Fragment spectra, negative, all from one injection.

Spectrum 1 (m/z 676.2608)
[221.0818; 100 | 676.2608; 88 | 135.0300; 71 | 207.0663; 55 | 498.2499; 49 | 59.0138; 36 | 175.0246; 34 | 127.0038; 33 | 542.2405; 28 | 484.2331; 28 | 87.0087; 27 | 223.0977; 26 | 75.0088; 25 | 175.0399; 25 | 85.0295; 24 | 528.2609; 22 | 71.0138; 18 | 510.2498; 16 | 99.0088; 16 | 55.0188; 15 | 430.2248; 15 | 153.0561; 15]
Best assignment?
Tentative composition C33H42NO14-. Energy setting: 27.5.
Annotated peaks: 55.0188 C3H3O-; 59.0138 C2H3O2-; 71.0138 C3H3O2-; 75.0088 C2H3O3-; 85.0295 C4H5O2-; 87.0087 C3H3O3-; 99.0088 C4H3O3-; 127.0038 C5H3O4-; 135.0300 C4H7O5-; 153.0561 C8H9O3-; 175.0246 C6H7O6-; 175.0399 C10H7O3-; 207.0663 C11H11O4-; 221.0818 C12H13O4-; 223.0977 C12H15O4-; 430.2248 C24H32NO6-; 484.2331 C27H34NO7- (loss of C6H8O7); 498.2499 C28H36NO7- (loss of C5H6O7); 510.2498 C29H36NO7- (loss of C4H6O7); 528.2609 C29H38NO8- (loss of C4H4O6); 542.2405 C29H36NO9- (loss of C4H6O5); 676.2608 C33H42NO14- (precursor)

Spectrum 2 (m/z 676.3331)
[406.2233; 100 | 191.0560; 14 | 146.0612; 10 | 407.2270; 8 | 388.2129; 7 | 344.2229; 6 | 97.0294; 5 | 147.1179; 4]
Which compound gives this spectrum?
Tentative formulas, best first: C35H50NO12-, score 0.65. Top candidate: [M-H]- of C35H51NO12. If C35H50NO12-: assigned ions: 406.2233 C22H32NO6-, 388.2129 C22H30NO5-, 344.2229 C21H30NO3-, 191.0560 C7H11O6-, 147.1179 C11H15-, 146.0612 C9H8NO-, 97.0294 C5H5O2-. Energy setting: 27.5.

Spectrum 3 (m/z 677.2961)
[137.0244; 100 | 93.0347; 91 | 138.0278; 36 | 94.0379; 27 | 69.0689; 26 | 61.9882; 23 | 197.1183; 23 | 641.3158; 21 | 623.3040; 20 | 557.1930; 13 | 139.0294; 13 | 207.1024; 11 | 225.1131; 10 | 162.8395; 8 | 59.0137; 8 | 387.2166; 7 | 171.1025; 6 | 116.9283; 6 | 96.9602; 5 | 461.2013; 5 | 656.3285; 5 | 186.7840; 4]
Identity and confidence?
By mass alone: 171.1025 C9H15O3-, 93.0347 C6H5O-, 59.0137 C2H3O2-. Possible markers: 93.0347 (phenolate). Energy setting: 27.5.

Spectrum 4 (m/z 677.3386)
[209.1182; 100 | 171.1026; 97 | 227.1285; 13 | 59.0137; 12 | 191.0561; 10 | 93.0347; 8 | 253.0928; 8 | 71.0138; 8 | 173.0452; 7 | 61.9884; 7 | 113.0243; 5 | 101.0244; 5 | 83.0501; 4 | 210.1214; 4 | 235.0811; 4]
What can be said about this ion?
Likely formula C32H54O15 ([M-H]-, ion C32H53O15-). Energy setting: 27.5.
Annotated peaks: 59.0137 C2H3O2-; 71.0138 C3H3O2-; 83.0501 C5H7O-; 93.0347 C6H5O-; 101.0244 C4H5O3-; 113.0243 C5H5O3-; 171.1026 C9H15O3-; 173.0452 C7H9O5-; 191.0561 C7H11O6-; 209.1182 C12H17O3-; 227.1285 C12H19O4-; 253.0928 C9H17O8-

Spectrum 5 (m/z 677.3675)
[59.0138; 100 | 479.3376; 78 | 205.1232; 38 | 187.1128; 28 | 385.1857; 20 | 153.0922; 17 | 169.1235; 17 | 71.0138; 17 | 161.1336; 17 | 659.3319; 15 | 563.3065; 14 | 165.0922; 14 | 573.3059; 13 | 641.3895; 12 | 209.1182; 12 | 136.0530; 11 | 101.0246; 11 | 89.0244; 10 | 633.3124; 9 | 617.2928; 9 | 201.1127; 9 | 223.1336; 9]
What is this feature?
Neutral losses: HCl to 641.3895. By mass alone: 169.1235 C10H17O2-, 161.1336 C12H17-, 101.0246 C4H5O3-, 89.0244 C3H5O3-, 71.0138 C3H3O2-, 59.0138 C2H3O2-. Tentative formulas, best first: C35H53N2O11-, score 0.20. Energy setting: 27.5.

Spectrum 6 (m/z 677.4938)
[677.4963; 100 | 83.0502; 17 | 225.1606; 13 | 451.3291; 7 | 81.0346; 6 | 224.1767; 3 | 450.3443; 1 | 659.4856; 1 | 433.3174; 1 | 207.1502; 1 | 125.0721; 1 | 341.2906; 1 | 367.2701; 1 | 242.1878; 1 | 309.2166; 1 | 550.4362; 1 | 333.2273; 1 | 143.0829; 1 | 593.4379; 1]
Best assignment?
Tentative composition C36H65N6O6-. Energy setting: 27.5.
Annotated peaks: 81.0346 C5H5O-; 83.0502 C5H7O-; 125.0721 C6H9N2O-; 143.0829 C6H11N2O2-; 207.1502 C12H19N2O-; 224.1767 C12H22N3O-; 225.1606 C12H21N2O2-; 242.1878 C12H24N3O2-; 433.3174 C24H41N4O3-; 450.3443 C24H44N5O3-; 451.3291 C24H43N4O4-; 593.4379 C31H57N6O5- (loss of C5H8O); 659.4856 C36H63N6O5- (loss of H2O); 677.4963 C36H65N6O6- (precursor)

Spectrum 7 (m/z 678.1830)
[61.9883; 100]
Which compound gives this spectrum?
Tentative formulas, best first: C34H32NO14-, score 0.78. Energy setting: 27.5.

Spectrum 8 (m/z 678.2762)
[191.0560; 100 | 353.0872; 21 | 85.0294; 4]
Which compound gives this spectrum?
Tentative formulas, best first: C33H44NO14-, score 0.70. Top candidate: [M-H]- of C33H45NO14. If C33H44NO14-: fragment formulas: 353.0872 C16H17O9-, 191.0560 C7H11O6-, 85.0294 C4H5O2-. Energy setting: 27.5.

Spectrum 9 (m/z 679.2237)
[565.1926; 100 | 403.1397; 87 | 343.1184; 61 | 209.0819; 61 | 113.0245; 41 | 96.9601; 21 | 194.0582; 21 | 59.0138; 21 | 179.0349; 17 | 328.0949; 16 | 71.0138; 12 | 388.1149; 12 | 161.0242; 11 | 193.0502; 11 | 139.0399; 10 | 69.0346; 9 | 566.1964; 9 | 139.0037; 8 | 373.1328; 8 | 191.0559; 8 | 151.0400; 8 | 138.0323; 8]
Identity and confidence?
Tentative composition C32H39O16-. Energy setting: 27.5.
Annotated peaks: 59.0138 C2H3O2-; 69.0346 C4H5O-; 71.0138 C3H3O2-; 113.0245 C5H5O3-; 139.0399 C7H7O3-; 151.0400 C8H7O3-; 161.0242 C9H5O3-; 179.0349 C9H7O4-; 191.0559 C7H11O6-; 193.0502 C10H9O4-; 194.0582 C10H10O4-•; 209.0819 C11H13O4-; 328.0949 C18H16O6-•; 343.1184 C19H19O6-; 403.1397 C21H23O8-; 565.1926 C27H33O13- (loss of C5H6O3)

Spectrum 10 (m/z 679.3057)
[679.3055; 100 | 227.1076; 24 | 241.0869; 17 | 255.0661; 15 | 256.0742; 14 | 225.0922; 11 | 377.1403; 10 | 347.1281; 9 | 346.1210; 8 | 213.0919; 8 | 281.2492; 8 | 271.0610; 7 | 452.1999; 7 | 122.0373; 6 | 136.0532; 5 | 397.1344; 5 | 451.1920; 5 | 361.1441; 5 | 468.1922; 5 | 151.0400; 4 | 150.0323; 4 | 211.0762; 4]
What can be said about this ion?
Not annotated. Energy setting: 27.5.

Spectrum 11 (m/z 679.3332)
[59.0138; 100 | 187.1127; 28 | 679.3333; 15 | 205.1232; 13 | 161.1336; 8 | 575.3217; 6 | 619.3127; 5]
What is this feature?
Likely formula C35H52O13 ([M-H]-, ion C35H51O13-). Energy setting: 27.5.
Annotated peaks: 59.0138 C2H3O2-; 161.1336 C12H17-; 187.1127 C13H15O-; 205.1232 C13H17O2-; 575.3217 C32H47O9- (loss of C3H4O4); 619.3127 C33H47O11- (loss of C2H4O2); 679.3333 C35H51O13- (precursor)

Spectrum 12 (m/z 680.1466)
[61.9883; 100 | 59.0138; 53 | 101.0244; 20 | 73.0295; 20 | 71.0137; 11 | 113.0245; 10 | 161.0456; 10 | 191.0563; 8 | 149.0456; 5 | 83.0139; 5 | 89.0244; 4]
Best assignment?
Tentative formulas, best first: C29H30NO18-, score 0.86. If C29H30NO18-: fragment formulas: 191.0563 C7H11O6-, 161.0456 C6H9O5-, 149.0456 C5H9O5-, 113.0245 C5H5O3-, 101.0244 C4H5O3-, 89.0244 C3H5O3-, 83.0139 C4H3O2-, 73.0295 C3H5O2-, 71.0137 C3H3O2-, 59.0138 C2H3O2-. Energy setting: 27.5.

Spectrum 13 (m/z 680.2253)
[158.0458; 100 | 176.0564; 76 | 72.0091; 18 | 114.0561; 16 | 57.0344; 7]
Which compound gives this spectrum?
By mass alone: 158.0458 C6H8NO4-, 114.0561 C5H8NO2-, 72.0091 C2H2NO2-, 57.0344 C3H5O-. Energy setting: 27.5.

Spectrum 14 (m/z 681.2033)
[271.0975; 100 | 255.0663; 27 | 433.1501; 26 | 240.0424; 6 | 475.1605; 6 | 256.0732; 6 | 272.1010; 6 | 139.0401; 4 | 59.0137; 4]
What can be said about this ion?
Likely formula C31H38O17 ([M-H]-, ion C31H37O17-). Energy setting: 27.5.
Annotated peaks: 59.0137 C2H3O2-; 139.0401 C7H7O3-; 255.0663 C15H11O4-; 271.0975 C16H15O4-; 433.1501 C22H25O9-; 475.1605 C24H27O10-

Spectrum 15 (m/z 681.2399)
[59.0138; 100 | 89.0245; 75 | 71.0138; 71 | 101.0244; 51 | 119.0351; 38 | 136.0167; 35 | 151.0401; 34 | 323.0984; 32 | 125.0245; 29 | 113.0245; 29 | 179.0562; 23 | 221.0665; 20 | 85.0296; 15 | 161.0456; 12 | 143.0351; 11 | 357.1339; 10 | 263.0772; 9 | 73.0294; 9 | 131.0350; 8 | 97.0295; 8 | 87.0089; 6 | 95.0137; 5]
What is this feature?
[M-H]- of C32H42O16; a weak lead is COc1cc(C2OCC3C(c4ccc(OC5OC(COC6OC(CO)C(O)C(O)C6O)C(O)C(O)C5O)c(OC)c4)OCC23)ccc1O or something close to it. Energy setting: 27.5.
Annotated peaks: 59.0138 C2H3O2-; 71.0138 C3H3O2-; 73.0294 C3H5O2-; 85.0296 C4H5O2-; 87.0089 C3H3O3-; 89.0245 C3H5O3-; 95.0137 C5H3O2-; 97.0295 C5H5O2-; 101.0244 C4H5O3-; 113.0245 C5H5O3-; 119.0351 C4H7O4-; 125.0245 C6H5O3-; 131.0350 C5H7O4-; 136.0167 C7H4O3-•; 143.0351 C6H7O4-; 151.0401 C8H7O3-; 161.0456 C6H9O5-; 179.0562 C6H11O6-; 221.0665 C8H13O7-; 263.0772 C10H15O8-; 323.0984 C12H19O10-; 357.1339 C20H21O6-
Structure candidates for C32H42O16 [M-H]-, most likely first: COc1cc(C2OCC3C(c4ccc(OC5OC(COC6OC(CO)C(O)C(O)C6O)C(O)C(O)C5O)c(OC)c4)OCC23)ccc1O (10%); none of these (90%)

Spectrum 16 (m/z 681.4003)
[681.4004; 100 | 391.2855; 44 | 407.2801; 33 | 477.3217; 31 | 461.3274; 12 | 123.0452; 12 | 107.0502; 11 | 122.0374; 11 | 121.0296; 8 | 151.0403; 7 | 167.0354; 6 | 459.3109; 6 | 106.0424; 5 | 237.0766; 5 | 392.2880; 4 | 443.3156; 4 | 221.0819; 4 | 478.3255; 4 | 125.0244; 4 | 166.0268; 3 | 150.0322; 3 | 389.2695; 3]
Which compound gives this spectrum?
Tentative formulas, best first: C40H57O9-, score 0.87. Top candidate: [M-H]- of C40H58O9. If C40H57O9-: fragments: 477.3217 C28H45O6-, 461.3274 C28H45O5-, 459.3109 C28H43O5-, 443.3156 C28H43O4-, 407.2801 C24H39O5-, 391.2855 C24H39O4-, 389.2695 C24H37O4-, 237.0766 C12H13O5-, 221.0819 C12H13O4-, 167.0354 C8H7O4-, 151.0403 C8H7O3-, 125.0244 C6H5O3-, 123.0452 C7H7O2-, 121.0296 C7H5O2-, 107.0502 C7H7O-. Energy setting: 27.5.

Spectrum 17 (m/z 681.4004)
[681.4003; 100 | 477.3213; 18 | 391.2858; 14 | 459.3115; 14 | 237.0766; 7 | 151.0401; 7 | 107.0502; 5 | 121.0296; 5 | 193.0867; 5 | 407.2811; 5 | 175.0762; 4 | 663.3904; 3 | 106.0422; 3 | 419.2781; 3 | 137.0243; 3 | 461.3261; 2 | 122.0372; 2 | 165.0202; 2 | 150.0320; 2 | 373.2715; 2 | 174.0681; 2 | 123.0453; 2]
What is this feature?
Neutral losses: H2O to 663.3904. By mass alone: 123.0453 C7H7O2-, 107.0502 C7H7O-. Energy setting: 27.5.

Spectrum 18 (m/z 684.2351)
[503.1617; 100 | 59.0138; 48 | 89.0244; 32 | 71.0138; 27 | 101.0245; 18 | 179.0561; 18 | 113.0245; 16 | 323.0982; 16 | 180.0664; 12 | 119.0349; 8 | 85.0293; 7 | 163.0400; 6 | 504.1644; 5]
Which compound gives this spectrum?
Tentative formulas, best first: C27H42NO19-, score 0.86. If C27H42NO19-: main product ions: 503.1617 C18H31O16-, 323.0982 C12H19O10-, 180.0664 C9H10NO3-, 179.0561 C6H11O6-, 163.0400 C9H7O3-, 119.0349 C4H7O4-, 113.0245 C5H5O3-, 101.0245 C4H5O3-, 89.0244 C3H5O3-, 85.0293 C4H5O2-, 71.0138 C3H3O2-, 59.0138 C2H3O2-. Energy setting: 27.5.

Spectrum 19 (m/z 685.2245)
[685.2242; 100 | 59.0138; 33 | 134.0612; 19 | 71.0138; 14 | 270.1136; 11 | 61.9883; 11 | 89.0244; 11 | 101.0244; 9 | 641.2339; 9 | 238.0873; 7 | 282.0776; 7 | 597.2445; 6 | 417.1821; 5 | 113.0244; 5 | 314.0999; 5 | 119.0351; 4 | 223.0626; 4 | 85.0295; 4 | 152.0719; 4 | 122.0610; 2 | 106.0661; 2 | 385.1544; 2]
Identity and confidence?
Neutral losses: CO2 to 641.2339. By mass alone: 152.0719 C8H10NO2-, 122.0610 C7H8NO-, 119.0351 C4H7O4-, 113.0244 C5H5O3-, 106.0661 C7H8N-, 101.0244 C4H5O3-, 89.0244 C3H5O3-, 85.0295 C4H5O2-, 71.0138 C3H3O2-, 59.0138 C2H3O2-. Possible markers: 113.0244 (hexuronic acid or hexose fragment), 89.0244 (lactate). Tentative formulas, best first: C33H37N2O14-, score 0.30. Energy setting: 27.5.

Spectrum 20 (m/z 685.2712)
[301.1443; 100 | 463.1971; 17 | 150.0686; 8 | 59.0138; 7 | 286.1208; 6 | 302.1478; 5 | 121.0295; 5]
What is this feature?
Tentative composition C32H45O16-. Energy setting: 27.5.
Annotated peaks: 59.0138 C2H3O2-; 121.0295 C7H5O2-; 301.1443 C18H21O4-; 463.1971 C24H31O9-

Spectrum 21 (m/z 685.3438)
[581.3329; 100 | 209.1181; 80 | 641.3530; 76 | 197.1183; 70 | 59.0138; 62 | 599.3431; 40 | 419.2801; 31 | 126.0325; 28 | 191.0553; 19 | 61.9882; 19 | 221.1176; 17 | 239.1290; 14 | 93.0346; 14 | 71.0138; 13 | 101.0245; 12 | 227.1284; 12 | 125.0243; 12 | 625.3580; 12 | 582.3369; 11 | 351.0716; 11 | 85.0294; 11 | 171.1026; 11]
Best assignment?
Tentative composition C34H53O14-. Energy setting: 27.5.
Annotated peaks: 59.0138 C2H3O2-; 71.0138 C3H3O2-; 85.0294 C4H5O2-; 93.0346 C6H5O-; 101.0245 C4H5O3-; 125.0243 C6H5O3-; 126.0325 C6H6O3-•; 171.1026 C9H15O3-; 191.0553 C7H11O6-; 197.1183 C11H17O3-; 209.1181 C12H17O3-; 221.1176 C13H17O3-; 227.1284 C12H19O4-; 239.1290 C13H19O4-; 351.0716 C16H15O9-; 419.2801 C25H39O5-; 581.3329 C31H49O10- (loss of C3H4O4); 599.3431 C31H51O11- (loss of C3H2O3); 641.3530 C33H53O12- (loss of CO2)

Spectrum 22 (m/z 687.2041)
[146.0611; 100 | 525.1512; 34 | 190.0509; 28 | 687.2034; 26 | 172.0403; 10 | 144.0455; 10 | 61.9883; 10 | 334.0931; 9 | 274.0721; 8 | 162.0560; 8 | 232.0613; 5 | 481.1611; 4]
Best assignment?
Neutral losses: C6H10O5 to 525.1512. Tentative formulas, best first: C32H35N2O15-, score 0.27. Energy setting: 27.5.

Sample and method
Organism listed for the study: Stemona japonica
MS platform: Q Exactive
Data set: Reference metabolome of Stemona japonica, several tissues, redundant spectra removed
